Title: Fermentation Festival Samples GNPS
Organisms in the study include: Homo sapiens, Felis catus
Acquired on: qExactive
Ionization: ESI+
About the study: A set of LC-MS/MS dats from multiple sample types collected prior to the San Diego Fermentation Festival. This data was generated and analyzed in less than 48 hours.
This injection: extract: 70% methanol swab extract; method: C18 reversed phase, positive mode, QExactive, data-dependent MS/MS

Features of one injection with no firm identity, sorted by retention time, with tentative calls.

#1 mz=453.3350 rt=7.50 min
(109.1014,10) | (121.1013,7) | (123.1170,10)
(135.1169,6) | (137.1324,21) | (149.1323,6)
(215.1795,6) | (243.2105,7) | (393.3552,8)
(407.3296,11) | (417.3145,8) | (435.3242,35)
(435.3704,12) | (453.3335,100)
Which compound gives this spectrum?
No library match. No formula scored well. Low-mass fragments fit 149.1323 C11H17+, 137.1324 C10H17+, 135.1169 C10H15+, 123.1170 C9H15+, 121.1013 C9H13+, 109.1014 C8H13+.

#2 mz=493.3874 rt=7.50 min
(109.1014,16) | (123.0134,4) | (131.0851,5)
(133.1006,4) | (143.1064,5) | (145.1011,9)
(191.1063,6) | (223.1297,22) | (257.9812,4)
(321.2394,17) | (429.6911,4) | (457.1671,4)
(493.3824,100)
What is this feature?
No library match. No formula scored well. Low-mass fragments fit 145.1011 C11H13+, 143.1064 C8H15O2+, 133.1006 C10H13+, 131.0851 C10H11+, 109.1014 C8H13+.

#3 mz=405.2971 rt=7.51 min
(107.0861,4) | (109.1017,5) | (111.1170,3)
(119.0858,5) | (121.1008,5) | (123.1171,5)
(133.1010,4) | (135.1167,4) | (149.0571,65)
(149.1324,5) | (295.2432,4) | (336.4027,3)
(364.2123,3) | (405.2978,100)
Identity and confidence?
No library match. No formula scored well. Low-mass fragments fit 149.1324 C11H17+, 135.1167 C10H15+, 133.1010 C10H13+, 123.1171 C9H15+, 121.1008 C9H13+, 119.0858 C9H11+, 111.1170 C8H15+, 109.1017 C8H13+, 107.0861 C8H11+.

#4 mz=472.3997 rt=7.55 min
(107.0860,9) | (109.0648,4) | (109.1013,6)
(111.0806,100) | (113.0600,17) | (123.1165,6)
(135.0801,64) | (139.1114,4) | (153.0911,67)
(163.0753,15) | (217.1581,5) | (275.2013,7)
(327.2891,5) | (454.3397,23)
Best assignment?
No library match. No formula scored well. Low-mass fragments fit 123.1165 C9H15+, 113.0600 C6H9O2+, 111.0806 C7H11O+, 109.1013 C8H13+, 107.0860 C8H11+.

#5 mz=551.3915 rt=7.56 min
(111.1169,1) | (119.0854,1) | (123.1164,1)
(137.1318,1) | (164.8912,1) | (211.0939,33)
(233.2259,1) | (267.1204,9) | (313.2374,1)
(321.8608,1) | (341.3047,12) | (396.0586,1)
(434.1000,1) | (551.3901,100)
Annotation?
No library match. No formula scored well.

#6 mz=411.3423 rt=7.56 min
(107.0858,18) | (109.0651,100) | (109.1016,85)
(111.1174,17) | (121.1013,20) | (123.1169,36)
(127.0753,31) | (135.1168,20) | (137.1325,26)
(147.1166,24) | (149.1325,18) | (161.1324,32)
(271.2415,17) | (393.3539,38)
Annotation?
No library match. No formula scored well. Low-mass fragments fit 161.1324 C12H17+, 149.1325 C11H17+, 147.1166 C11H15+, 137.1325 C10H17+, 135.1168 C10H15+, 127.0753 C7H11O2+, 123.1169 C9H15+, 121.1013 C9H13+, 111.1174 C8H15+, 109.1016 C8H13+, 109.0651 C7H9O+, 107.0858 C8H11+.

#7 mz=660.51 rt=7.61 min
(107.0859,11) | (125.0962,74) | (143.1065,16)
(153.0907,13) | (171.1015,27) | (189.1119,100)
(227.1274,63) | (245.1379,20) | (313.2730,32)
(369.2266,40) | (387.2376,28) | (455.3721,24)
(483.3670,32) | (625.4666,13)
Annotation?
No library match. No formula scored well. Low-mass fragments fit 171.1015 C9H15O3+, 143.1065 C8H15O2+, 125.0962 C8H13O+, 107.0859 C8H11+.

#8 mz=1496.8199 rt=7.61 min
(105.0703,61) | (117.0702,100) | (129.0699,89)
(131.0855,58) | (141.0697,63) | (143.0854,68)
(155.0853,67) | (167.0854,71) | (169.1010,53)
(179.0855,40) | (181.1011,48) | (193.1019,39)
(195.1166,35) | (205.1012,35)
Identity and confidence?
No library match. No formula scored well. Low-mass fragments fit 169.1010 C13H13+, 155.0853 C12H11+, 143.0854 C11H11+, 141.0697 C11H9+, 131.0855 C10H11+, 129.0699 C10H9+, 117.0702 C9H9+, 105.0703 C8H9+.
